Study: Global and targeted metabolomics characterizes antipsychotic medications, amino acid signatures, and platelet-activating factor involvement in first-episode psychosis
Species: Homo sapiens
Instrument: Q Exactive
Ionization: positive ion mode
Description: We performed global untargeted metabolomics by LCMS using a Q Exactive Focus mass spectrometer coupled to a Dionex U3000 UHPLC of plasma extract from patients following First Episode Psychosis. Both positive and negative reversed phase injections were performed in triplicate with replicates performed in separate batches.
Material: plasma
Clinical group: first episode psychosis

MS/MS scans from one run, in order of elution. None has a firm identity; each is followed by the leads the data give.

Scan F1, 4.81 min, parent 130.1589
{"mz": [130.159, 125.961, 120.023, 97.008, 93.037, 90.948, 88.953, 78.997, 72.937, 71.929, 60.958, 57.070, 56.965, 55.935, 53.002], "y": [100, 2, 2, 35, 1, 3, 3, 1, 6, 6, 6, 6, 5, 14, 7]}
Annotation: Best ion formula, uncertain: C8H20N+. A better scan would help confirm this.

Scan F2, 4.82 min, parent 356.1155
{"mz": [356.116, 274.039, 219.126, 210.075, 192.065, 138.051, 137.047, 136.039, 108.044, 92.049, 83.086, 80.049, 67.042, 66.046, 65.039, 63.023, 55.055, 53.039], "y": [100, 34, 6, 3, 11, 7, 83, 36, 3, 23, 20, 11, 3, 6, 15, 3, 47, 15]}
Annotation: Fragments with one fitting formula: 92.049 C6H6N+, 83.086 C6H11+, 80.049 C5H6N+, 65.039 C5H5+, 55.055 C4H7+, 53.039 C4H5+. Formula candidates: C19H19ClN3O2+ (score 0.49, explains 94%); C16H22NO6S+ (score 0.45, explains 96%).

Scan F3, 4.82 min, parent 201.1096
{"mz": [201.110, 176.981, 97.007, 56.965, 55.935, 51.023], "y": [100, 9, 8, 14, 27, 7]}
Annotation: Reads as inorganic or metal-containing ion. A better scan would help confirm this. Estimated probability 0.78.
